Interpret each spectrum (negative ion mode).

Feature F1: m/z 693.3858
59.0138	297	C2H3O2-
471.3114	999	C29H43O5-
472.3147	109
Result: C37H57O12-; most likely C35H54O10 as [M+CH3COO]-. No structure assigned. Confidence 0.90. Energy setting: 27.5.

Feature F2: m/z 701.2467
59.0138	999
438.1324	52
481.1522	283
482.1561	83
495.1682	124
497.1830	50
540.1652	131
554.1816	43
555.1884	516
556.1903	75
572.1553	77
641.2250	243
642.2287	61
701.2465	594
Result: Precursor loses C6H10O4 to 555.1884. Formula candidates: C34H39F2N4O8S-, score 0.81. If right, neutral C34H40F2N4O8S, [M-H]-. Under C34H39F2N4O8S-: peaks explained: 641.2250 C32H35F2N4O6S-, 572.1553 C32H27FNO6S-, 59.0138 C2H3O2-. Energy setting: 27.5.

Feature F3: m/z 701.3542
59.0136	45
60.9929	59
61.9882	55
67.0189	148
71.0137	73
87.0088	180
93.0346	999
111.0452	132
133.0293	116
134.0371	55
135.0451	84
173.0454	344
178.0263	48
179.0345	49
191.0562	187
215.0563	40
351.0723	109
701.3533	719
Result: Low-mass fragments fit 111.0452 C6H7O2-, 93.0346 C6H5O-, 87.0088 C3H3O3-, 71.0137 C3H3O2-, 67.0189 C4H3O-. Possible markers: 93.0346 (phenolate). Energy setting: 27.5.

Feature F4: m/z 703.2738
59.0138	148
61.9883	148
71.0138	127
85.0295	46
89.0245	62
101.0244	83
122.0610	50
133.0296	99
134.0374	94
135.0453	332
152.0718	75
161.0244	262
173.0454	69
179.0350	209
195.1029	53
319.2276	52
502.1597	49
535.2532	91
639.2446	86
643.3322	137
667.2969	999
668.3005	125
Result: Precursor loses HCl to 667.2969. Low-mass fragments fit 152.0718 C8H10NO2-, 101.0244 C4H5O3-, 89.0245 C3H5O3-, 71.0138 C3H3O2-, 59.0138 C2H3O2-. Energy setting: 27.5.

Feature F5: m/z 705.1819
133.0296	77	C8H5O2-
151.0038	47
175.0401	41	C10H7O3-
187.0763	111	C12H11O2-
215.0712	49	C13H11O3-
231.0665	43	C13H11O4-
284.0327	83
285.0404	999	C15H9O6-
286.0437	44
661.1561	87	C34H29O14- (C2H4O lost)
669.4056	60
687.1719	55	C36H31O14- (H2O lost)
705.1819	308	C36H33O15- (precursor)
Result: C36H33O15-; most likely C36H34O15 as [M-H]-. No structure assigned. Confidence 0.75. Energy setting: 27.5.

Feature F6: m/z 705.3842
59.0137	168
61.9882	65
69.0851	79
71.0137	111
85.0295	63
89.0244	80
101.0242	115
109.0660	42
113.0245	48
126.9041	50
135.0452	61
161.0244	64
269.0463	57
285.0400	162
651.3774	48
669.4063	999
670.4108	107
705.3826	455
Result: Low-mass fragments fit 101.0242 C4H5O3-, 89.0244 C3H5O3-, 85.0295 C4H5O2-, 71.0137 C3H3O2-, 59.0137 C2H3O2-. Energy setting: 27.5.

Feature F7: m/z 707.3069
133.0295	51	C8H5O2-
151.0037	52
256.0377	40
284.0326	590	C15H8O6-•
285.0401	999	C15H9O6-
286.0441	48
707.3067	682	C39H47O12- (precursor)
Result: C39H47O12-; most likely C39H48O12 as [M-H]-. No structure assigned. Confidence 0.85. Energy setting: 27.5.
Candidates for C39H48O12 [M-H]-, with the chance of each: CCC=CCC=CCC=CCCCCCCCC(=O)OCC1OC(Oc2cc(O)c3c(=O)cc(-c4ccc(O)c(O)c4)oc3c2)C(O)C(O)C1O (in silico): 18%; something else: 82%

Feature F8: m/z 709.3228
133.0296	46	C8H5O2-
151.0036	74
256.0383	40
284.0327	567	C15H8O6-•
285.0403	999	C15H9O6-
286.0438	69
709.3222	692	C39H49O12- (precursor)
Result: C39H49O12-; most likely C39H50O12 as [M-H]-. No structure assigned. Confidence 0.90. Energy setting: 27.5.

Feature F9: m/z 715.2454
85.0295	58	C4H5O2-
191.0561	999	C7H11O6-
353.0876	157	C16H17O9-
Result: C32H43O18-; most likely C32H44O18 as [M-H]-. No structure assigned. Confidence 0.72. Energy setting: 27.5.

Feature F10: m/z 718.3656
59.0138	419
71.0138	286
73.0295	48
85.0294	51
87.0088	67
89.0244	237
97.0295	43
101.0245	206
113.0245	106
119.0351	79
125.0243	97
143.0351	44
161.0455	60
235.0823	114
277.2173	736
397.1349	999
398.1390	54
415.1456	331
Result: Formula candidates: C34H56NO15-, score 0.88. Under C34H56NO15-: main product ions: 415.1456 C15H27O13-, 397.1349 C15H25O12-, 277.2173 C18H29O2-, 235.0823 C9H15O7-, 161.0455 C6H9O5-, 143.0351 C6H7O4-, 125.0243 C6H5O3-, 119.0351 C4H7O4-, 113.0245 C5H5O3-, 101.0245 C4H5O3-, 97.0295 C5H5O2-, 89.0244 C3H5O3-, 87.0088 C3H3O3-, 85.0294 C4H5O2-, 73.0295 C3H5O2-, 71.0138 C3H3O2-, 59.0138 C2H3O2-. Energy setting: 27.5.

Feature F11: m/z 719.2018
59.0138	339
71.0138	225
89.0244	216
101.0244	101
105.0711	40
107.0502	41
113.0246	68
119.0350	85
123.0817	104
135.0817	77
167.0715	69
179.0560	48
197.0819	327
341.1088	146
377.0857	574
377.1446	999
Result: Formula candidates: C34H39O15S-, score 0.83. If right, neutral C34H40O15S, [M-H]-. Under C34H39O15S-: peaks explained: 377.1446 C20H25O5S-, 377.0857 C22H17O4S-, 341.1088 C12H21O11-, 197.0819 C10H13O4-, 179.0560 C6H11O6-, 167.0715 C9H11O3-, 135.0817 C9H11O-, 123.0817 C8H11O-, 119.0350 C4H7O4-, 113.0246 C5H5O3-, 107.0502 C7H7O-, 105.0711 C8H9-, 101.0244 C4H5O3-, 89.0244 C3H5O3-, 71.0138 C3H3O2-, 59.0138 C2H3O2-. Energy setting: 27.5.

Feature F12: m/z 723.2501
59.0138	999	C2H3O2-
69.0345	219	C4H5O-
71.0138	527	C3H3O2-
85.0295	206	C4H5O2-
89.0244	501	C3H5O3-
93.0346	171	C6H5O-
95.0502	175	C6H7O-
101.0244	328	C4H5O3-
113.0244	239	C5H5O3-
119.0350	209	C4H7O4-
121.0295	671	C7H5O2-
147.0816	131	C10H11O-
148.0530	970	C9H8O2-•
163.0764	619	C10H11O2-
191.0713	221	C11H11O3-
327.0720	144	C14H15O9-
371.1344	255	C17H23O9-
397.1136	135	C18H21O10-
447.1655	142
491.1556	733	C24H27O11-
559.1660	157
723.2490	673	C34H43O17- (precursor)
Result: [M-H]- of C34H44O17; a weak lead is C=CCc1ccc(OC2OC(COC(=O)CC3CC4C(=COC(OC5OC(CO)C(O)C(O)C5O)C4C=C)C(=O)O3)C(O)C(O)C2O)c(OC)c1 or something close to it. Confidence 0.51. Energy setting: 27.5.
Candidates for C34H44O17 [M-H]-, with the chance of each: C=CCc1ccc(OC2OC(COC(=O)CC3CC4C(=COC(OC5OC(CO)C(O)C(O)C5O)C4C=C)C(=O)O3)C(O)C(O)C2O)c(OC)c1: 26%; something else: 74%

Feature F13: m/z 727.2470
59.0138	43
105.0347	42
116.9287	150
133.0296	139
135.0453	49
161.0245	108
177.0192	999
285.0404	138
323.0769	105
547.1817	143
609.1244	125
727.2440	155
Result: Formula candidates: C34H39N4O14-, score 0.10. Energy setting: 27.5.

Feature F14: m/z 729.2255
59.0138	577	C2H3O2-
69.0346	591	C4H5O-
71.0138	402	C3H3O2-
89.0245	265	C3H5O3-
91.0190	160
97.0295	628	C5H5O2-
101.0244	170	C4H5O3-
123.0453	181	C7H7O2-
133.0294	305	C8H5O2-
135.0089	374
135.0453	307	C8H7O2-
149.0607	281	C9H9O2-
153.0194	352	C7H5O4-
161.0244	953	C9H5O3-
179.0347	214	C9H7O4-
193.0506	399	C10H9O4-
323.0771	428	C15H15O8-
355.1025	168
373.1135	559
459.0931	313	C22H19O11-
567.1488	612
729.2243	999	C32H41O19- (precursor)
Result: C32H41O19-; most likely C32H42O19 as [M-H]-. No structure assigned. Confidence 0.85. Energy setting: 27.5.

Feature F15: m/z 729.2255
59.0138	577	C2H3O2-
69.0346	591	C4H5O-
71.0138	402	C3H3O2-
89.0245	265	C3H5O3-
91.0190	160
97.0295	628	C5H5O2-
101.0244	170	C4H5O3-
123.0453	181	C7H7O2-
133.0294	305	C8H5O2-
135.0089	374
135.0453	307	C8H7O2-
149.0607	281	C9H9O2-
153.0194	352	C7H5O4-
161.0244	953	C9H5O3-
179.0347	214	C9H7O4-
193.0506	399	C10H9O4-
323.0771	428	C15H15O8-
355.1025	168
373.1135	559
459.0931	313	C22H19O11-
567.1488	612
729.2243	999	C32H41O19- (precursor)
Result: C32H41O19-; most likely C32H42O19 as [M-H]-. No structure assigned. Confidence 0.85. Energy setting: 27.5.

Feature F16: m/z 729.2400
59.0138	115	C2H3O2-
61.9883	119
71.0138	74	C3H3O2-
161.0245	55	C9H5O3-
174.0322	50
251.0713	93	C16H11O3-
263.0711	51	C17H11O3-
267.0663	210	C16H11O4-
279.0666	147	C17H11O4-
282.0900	96
294.0536	59
294.0899	58
309.0777	57	C18H13O5-
322.0844	52
323.0557	151
323.0924	75	C19H15O5-
326.0795	60
338.0796	171	C19H14O6-•
341.1030	419	C19H17O6-
353.1030	999	C20H17O6-
371.1137	187	C20H19O7-
669.4063	106
Result: Tentative composition C36H41O16-. Confidence 0.60. Energy setting: 27.5.

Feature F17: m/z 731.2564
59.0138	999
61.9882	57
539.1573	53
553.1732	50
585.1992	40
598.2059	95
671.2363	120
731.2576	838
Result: Precursor loses C2H4O2 to 671.2363. Low-mass fragments fit 59.0138 C2H3O2-. Energy setting: 27.5.

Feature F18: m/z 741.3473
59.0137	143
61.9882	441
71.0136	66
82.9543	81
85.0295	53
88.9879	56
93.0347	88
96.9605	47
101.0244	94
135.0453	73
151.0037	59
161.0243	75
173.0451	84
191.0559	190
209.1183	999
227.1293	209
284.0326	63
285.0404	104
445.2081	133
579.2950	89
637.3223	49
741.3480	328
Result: Low-mass fragments fit 101.0244 C4H5O3-, 93.0347 C6H5O-, 85.0295 C4H5O2-, 71.0136 C3H3O2-, 59.0137 C2H3O2-. Energy setting: 27.5.

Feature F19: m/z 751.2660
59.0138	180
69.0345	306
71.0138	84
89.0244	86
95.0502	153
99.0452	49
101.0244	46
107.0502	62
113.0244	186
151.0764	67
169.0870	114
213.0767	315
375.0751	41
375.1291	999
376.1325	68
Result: The ion at 375.1291 would be the monomer if this is a proton-bound dimer. Low-mass fragments fit 113.0244 C5H5O3-, 107.0502 C7H7O-, 95.0502 C6H7O-, 89.0244 C3H5O3-, 71.0138 C3H3O2-, 69.0345 C4H5O-, 59.0138 C2H3O2-. Possible markers: 113.0244 (hexuronic acid or hexose fragment). Energy setting: 27.5.

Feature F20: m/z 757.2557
85.0294	44	C4H5O2-
87.0088	58	C3H3O3-
93.0346	268	C6H5O-
134.0374	76
173.0455	78	C7H9O5-
191.0561	999	C7H11O6-
193.0501	51	C10H9O4-
367.1032	368	C17H19O9-
Result: Tentative composition C34H45O19-. Confidence 0.81. Energy setting: 27.5.

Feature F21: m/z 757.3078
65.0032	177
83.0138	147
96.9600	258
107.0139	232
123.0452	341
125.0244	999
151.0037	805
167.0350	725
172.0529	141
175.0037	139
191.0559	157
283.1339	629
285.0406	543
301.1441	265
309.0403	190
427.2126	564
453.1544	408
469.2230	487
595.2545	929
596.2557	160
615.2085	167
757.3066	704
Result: Precursor loses C6H10O5 to 595.2545. Low-mass fragments fit 125.0244 C6H5O3-, 123.0452 C7H7O2-, 83.0138 C4H3O2-. Energy setting: 27.5.

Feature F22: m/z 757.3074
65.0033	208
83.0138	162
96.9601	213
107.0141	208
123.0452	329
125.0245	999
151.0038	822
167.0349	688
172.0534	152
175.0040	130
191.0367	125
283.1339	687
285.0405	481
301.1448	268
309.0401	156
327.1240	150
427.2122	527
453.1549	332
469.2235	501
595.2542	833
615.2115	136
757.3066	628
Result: Precursor loses C6H10O5 to 595.2542. Low-mass fragments fit 125.0245 C6H5O3-, 123.0452 C7H7O2-, 83.0138 C4H3O2-. Energy setting: 27.5.
